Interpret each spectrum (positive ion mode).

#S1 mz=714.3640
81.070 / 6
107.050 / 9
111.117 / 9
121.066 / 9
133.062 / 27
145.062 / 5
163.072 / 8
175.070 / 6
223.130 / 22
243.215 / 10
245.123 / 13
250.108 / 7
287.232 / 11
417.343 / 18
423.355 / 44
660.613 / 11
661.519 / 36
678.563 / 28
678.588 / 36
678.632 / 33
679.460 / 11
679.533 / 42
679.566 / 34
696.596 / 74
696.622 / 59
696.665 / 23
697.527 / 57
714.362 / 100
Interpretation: Low-mass fragments fit 111.117 C8H15+, 81.070 C6H9+. RT = 9.6 min

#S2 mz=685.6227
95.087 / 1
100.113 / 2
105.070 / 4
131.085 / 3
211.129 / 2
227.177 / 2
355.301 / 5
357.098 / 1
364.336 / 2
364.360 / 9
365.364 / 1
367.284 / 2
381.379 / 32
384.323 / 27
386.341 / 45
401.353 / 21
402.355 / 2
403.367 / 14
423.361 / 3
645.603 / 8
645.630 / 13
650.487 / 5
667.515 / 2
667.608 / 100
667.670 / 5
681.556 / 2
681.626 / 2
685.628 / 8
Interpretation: Likely formula C44H80N2O3 ([M+H]+, ion C44H81N2O3+). RT = 9.6 min.
Structure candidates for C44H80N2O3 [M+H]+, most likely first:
- CCCCCCCCCCCCCCCCCC(=O)NCc1cccc(CNC(=O)CCCCCCCCCCC(O)CCCCCC)c1 22%
- CCCCCCCCCCCCCCCCCC(=O)NCc1cccc(CNC(=O)CCCCCCCCCCCCCCCCCO)c1 (in silico) 3%
- none of these 75%
Fragment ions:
- 685.628 = precursor
- 667.608 = C44H79N2O2+ (loss of H2O)
- 403.367 = C26H47N2O+
- 401.353 = C26H45N2O+
- 386.341 = C26H44NO+
- 384.323 = C26H42NO+
- 364.360 = C24H46NO+
- 355.301 = C25H39O+

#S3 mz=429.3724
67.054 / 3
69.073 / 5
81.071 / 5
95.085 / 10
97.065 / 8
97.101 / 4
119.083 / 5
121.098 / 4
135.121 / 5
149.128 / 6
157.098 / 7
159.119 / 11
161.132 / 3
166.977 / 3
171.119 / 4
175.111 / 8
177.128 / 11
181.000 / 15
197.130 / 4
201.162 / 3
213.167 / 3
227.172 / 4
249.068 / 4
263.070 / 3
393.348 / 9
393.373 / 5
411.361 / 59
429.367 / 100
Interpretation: Precursor loses H2O to 411.361. Formula candidates: C29H49O2+ (score 0.84, explains 56%); C24H49N2O4+ (score 0.13, explains 65%). If C29H49O2+: fragment formulas: 411.361 C29H47O+, 393.348 C29H45+, 201.162 C15H21+, 197.130 C15H17+, 177.128 C12H17O+, 175.111 C12H15O+, 161.132 C12H17+, 97.101 C7H13+, 97.065 C6H9O+, 95.085 C7H11+, 81.071 C6H9+, 67.054 C5H7+. RT = 9.6 min

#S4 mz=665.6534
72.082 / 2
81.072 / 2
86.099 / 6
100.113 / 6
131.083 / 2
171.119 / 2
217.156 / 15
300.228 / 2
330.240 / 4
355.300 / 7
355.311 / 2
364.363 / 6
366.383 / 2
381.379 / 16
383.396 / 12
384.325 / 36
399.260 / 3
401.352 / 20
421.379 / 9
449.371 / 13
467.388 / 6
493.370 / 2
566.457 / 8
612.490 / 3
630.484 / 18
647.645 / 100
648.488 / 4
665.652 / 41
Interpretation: Likely formula C42H84N2O3 ([M+H]+, ion C42H85N2O3+). This scan alone may not settle the call. RT = 9.6 min.
Structure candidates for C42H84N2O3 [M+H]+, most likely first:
- CCCCCCCCCCCCCCCCCC(=O)NCCCCCCNC(=O)CCCCCCCCCCC(O)CCCCCC (in silico) 13%
- CCCCCCCCCCCCCCCCCC(=O)NCCCCCCNC(=O)CC(O)CCCCCCCCCCCCCCC (in silico) 3%
- none of these 84%
Fragment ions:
- 665.652 = precursor
- 647.645 = C42H83N2O2+ (loss of H2O)
- 383.396 = C24H51N2O+
- 355.300 = C25H39O+
- 100.113 = C6H14N+

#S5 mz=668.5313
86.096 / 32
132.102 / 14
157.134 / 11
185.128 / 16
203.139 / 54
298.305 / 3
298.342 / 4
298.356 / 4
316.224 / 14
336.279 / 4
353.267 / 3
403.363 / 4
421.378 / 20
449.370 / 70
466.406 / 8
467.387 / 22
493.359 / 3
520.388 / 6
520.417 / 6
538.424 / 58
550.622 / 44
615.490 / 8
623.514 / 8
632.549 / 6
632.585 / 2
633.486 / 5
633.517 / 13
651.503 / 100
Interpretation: Likely formula C36H66N4O6 ([M+NH4]+, ion C36H70N5O6+). RT = 9.6 min.
Fragment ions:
- 651.503 = C36H67N4O6+ (loss of NH3)
- 623.514 = C35H67N4O5+ (loss of CH3NO)
- 615.490 = C36H63N4O4+ (loss of 2 H2O + NH3)
- 467.387 = C27H51N2O4+
- 466.406 = C26H52N5O2+
- 336.279 = C18H34N5O+
- 203.139 = C9H19N2O3+
- 185.128 = C9H17N2O2+
- 157.134 = C8H17N2O+
- 132.102 = C6H14NO2+
- 86.096 = C5H12N+

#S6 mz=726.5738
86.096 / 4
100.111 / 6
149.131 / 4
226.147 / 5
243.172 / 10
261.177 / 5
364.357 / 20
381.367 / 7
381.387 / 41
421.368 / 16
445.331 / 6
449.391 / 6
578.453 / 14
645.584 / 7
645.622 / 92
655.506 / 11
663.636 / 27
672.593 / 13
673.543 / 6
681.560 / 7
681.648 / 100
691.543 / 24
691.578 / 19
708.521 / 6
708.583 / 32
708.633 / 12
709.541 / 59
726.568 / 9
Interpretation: Precursor loses H2O + NH3 to 691.543. Low-mass fragments fit 100.111 C6H14N+. RT = 9.7 min

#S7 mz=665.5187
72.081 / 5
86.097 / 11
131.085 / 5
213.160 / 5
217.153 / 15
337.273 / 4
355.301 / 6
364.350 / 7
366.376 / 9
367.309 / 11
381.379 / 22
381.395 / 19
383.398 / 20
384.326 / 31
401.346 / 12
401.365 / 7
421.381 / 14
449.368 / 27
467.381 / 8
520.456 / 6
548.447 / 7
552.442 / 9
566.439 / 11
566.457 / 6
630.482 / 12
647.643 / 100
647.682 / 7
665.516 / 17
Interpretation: Tentative composition C37H69N4O6+. This scan alone may not settle the call. RT = 9.7 min.
Fragment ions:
- 665.516 = precursor
- 630.482 = C37H64N3O5+ (loss of H2O + NH3)
- 566.457 = C32H60N3O5+ (loss of C5H9NO)
- 566.439 = C33H60NO6+ (loss of C4H9N3)
- 548.447 = C32H58N3O4+
- 449.368 = C22H49N4O5+
- 421.381 = C26H49N2O2+
- 401.346 = C21H45N4O3+
- 384.326 = C26H42NO+
- 383.398 = C24H51N2O+
- 381.395 = C23H49N4+
- 367.309 = C20H39N4O2+
- 366.376 = C24H48NO+
- 355.301 = C25H39O+
- 217.153 = C10H21N2O3+
- 213.160 = C11H21N2O2+
- 131.085 = C10H11+
- 86.097 = C5H12N+
- 72.081 = C4H10N+

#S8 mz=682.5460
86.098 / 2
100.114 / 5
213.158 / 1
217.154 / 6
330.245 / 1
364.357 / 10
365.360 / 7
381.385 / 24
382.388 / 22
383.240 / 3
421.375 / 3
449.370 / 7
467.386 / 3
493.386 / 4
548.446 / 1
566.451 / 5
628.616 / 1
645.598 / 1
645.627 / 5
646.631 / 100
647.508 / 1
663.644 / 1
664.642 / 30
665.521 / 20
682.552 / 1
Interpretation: Precursor loses NH3 to 665.521. Low-mass fragments fit 100.114 C6H14N+. RT = 9.7 min

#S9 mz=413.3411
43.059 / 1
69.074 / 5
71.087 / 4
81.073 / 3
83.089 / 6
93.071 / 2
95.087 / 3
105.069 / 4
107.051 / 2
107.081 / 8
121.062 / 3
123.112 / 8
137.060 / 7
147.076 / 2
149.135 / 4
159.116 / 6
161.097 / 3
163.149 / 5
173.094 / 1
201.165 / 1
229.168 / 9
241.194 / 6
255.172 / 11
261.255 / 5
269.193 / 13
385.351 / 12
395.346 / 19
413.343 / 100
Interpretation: Tentative composition C28H45O2+. RT = 9.7 min

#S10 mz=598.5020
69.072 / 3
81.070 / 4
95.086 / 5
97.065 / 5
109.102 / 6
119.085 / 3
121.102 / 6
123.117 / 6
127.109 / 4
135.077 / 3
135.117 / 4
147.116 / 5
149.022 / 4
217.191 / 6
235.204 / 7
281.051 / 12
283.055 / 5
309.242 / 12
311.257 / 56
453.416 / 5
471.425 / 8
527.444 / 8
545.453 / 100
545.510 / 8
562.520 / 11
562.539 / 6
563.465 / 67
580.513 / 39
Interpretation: Likely formula C35H64O6 ([M+NH4]+, ion C35H68NO6+). RT = 9.7 min.
Fragment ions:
- 563.465 = C35H63O5+ (loss of H2O + NH3)
- 545.453 = C35H61O4+ (loss of 2 H2O + NH3)
- 527.444 = C35H59O3+ (loss of H9NO3)
- 311.257 = C19H35O3+
- 309.242 = C19H33O3+
- 235.204 = C16H27O+
- 147.116 = C11H15+
- 123.117 = C9H15+
- 121.102 = C9H13+
- 109.102 = C8H13+
- 97.065 = C6H9O+
- 95.086 = C7H11+
- 81.070 = C6H9+

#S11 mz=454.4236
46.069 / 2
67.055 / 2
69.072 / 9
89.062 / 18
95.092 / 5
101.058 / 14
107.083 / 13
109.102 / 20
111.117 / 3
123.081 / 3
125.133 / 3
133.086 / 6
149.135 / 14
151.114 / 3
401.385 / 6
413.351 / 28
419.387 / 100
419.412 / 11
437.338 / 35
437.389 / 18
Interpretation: Precursor loses H2O + NH3 to 419.387. Low-mass fragments fit 109.102 C8H13+. RT = 9.7 min

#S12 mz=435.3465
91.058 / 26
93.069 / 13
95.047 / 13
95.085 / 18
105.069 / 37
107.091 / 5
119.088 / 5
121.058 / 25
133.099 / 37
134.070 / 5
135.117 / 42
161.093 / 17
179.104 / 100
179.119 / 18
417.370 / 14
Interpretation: Ion formula C27H47O4+; adduct and structure open. This scan alone may not settle the call. Some main peaks are unassigned, so the spectrum may be mixed. RT = 9.7 min

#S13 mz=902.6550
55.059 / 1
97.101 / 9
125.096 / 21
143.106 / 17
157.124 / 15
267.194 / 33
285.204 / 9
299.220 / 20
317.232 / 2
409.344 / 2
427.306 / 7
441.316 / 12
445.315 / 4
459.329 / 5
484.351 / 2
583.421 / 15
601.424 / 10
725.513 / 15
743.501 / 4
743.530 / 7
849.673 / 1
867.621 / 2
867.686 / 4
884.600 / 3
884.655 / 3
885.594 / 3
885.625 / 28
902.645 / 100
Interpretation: Precursor loses NH3 to 885.625. Low-mass fragments fit 97.101 C7H13+. RT = 9.7 min

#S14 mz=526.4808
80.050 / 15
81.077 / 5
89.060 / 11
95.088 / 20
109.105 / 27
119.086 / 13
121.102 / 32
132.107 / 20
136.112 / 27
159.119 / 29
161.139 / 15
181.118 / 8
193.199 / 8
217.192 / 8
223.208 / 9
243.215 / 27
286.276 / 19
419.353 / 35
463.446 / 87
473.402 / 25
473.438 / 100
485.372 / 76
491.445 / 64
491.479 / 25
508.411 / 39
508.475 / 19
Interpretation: Tentative composition C32H64NO4+. RT = 9.7 min.
Fragment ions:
- 508.475 = C32H62NO3+ (loss of H2O)
- 491.445 = C32H59O3+ (loss of H2O + NH3)
- 473.438 = C32H57O2+ (loss of 2 H2O + NH3)
- 463.446 = C31H59O2+ (loss of CH5NO2)
- 286.276 = C17H36NO2+
- 223.208 = C15H27O+
- 121.102 = C9H13+
- 119.086 = C9H11+

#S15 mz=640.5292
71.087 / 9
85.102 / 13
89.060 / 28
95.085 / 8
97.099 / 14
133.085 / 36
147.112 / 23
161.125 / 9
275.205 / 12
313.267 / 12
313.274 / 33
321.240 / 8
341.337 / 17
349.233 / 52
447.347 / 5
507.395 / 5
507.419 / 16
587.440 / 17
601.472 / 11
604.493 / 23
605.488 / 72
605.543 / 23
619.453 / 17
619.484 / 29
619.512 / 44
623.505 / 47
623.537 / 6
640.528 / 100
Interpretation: Precursor loses NH3 to 623.505, H2O + NH3 to 605.488. Low-mass fragments fit 147.112 C6H15N2O2+, 89.060 C4H9O2+, 85.102 C6H13+, 71.087 C5H11+. Commonly read as 89.060 (polyethylene glycol unit), though other structures fit. RT = 9.7 min

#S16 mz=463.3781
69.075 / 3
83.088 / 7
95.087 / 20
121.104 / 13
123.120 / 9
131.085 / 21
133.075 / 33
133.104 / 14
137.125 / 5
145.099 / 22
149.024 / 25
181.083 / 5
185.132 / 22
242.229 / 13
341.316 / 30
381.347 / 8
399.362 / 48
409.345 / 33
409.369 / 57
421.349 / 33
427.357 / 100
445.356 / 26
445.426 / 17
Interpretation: Tentative composition C29H51O4+. RT = 9.7 min.
Fragment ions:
- 427.357 = C29H47O2+ (loss of 2 H2O)
- 409.369 = C26H49O3+ (loss of C3H2O)
- 409.345 = C29H45O+ (loss of 3 H2O)
- 399.362 = C28H47O+ (loss of CH2O2 + H2O)
- 185.132 = C14H17+
- 149.024 = C8H5O3+
- 131.085 = C10H11+
- 95.087 = C7H11+

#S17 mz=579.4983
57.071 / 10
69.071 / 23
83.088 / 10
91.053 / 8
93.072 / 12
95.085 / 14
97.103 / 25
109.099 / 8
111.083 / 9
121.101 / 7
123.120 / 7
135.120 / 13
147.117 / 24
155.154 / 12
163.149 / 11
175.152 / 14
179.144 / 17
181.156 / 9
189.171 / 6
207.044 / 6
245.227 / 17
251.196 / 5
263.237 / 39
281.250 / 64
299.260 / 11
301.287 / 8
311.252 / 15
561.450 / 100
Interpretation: Tentative composition C36H67O5+. This scan alone may not settle the call. RT = 9.7 min.
Structure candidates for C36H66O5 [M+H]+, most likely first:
- CCCCCCC(O)CC=CCCCCCCCC(=O)OC(CC=CCCCCCCCC(=O)O)CCCCCC 5%
- CCCCCCC(O)CC=CCCCCCCCC(=O)OC(=O)CCCCCCCC=CCC(O)CCCCCC 4%
- none of these 91%
Fragment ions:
- 301.287 = C22H37+
- 299.260 = C18H35O3+
- 281.250 = C18H33O2+
- 263.237 = C18H31O+
- 245.227 = C18H29+
- 179.144 = C12H19O+
- 163.149 = C12H19+
- 147.117 = C11H15+
- 121.101 = C9H13+
- 109.099 = C8H13+
- 97.103 = C7H13+
- 95.085 = C7H11+
- 91.053 = C7H7+
- 69.071 = C5H9+
- 57.071 = C4H9+

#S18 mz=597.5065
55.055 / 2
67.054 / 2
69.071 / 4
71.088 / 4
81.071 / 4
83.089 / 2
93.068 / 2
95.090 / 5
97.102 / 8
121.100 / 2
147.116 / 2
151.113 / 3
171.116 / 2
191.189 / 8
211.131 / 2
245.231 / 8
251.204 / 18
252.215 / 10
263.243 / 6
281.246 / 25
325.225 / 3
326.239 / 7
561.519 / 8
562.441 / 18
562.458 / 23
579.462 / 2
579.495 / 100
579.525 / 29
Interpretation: Tentative composition C36H69O6+. RT = 9.7 min.
Fragment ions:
- 579.495 = C36H67O5+ (loss of H2O)
- 281.246 = C18H33O2+
- 97.102 = C7H13+
- 69.071 = C5H9+

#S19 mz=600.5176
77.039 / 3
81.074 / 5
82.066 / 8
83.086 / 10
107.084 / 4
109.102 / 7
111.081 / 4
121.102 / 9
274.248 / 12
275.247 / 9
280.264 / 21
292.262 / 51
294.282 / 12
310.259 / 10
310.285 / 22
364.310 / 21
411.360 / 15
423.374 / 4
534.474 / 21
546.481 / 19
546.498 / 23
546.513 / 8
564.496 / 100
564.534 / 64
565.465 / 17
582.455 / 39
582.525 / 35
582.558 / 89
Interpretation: Precursor loses 2 H2O to 564.496. Low-mass fragments fit 121.102 C9H13+, 109.102 C8H13+, 83.086 C6H11+, 82.066 C5H8N+. RT = 9.7 min

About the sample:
Source given for the study: unidentified soil organisms
Instrument: TripleTOF 5600
Method: positive mode, TripleTOF 5600
Material: soil
Study: Nitrogen deposition soil samples
Accession: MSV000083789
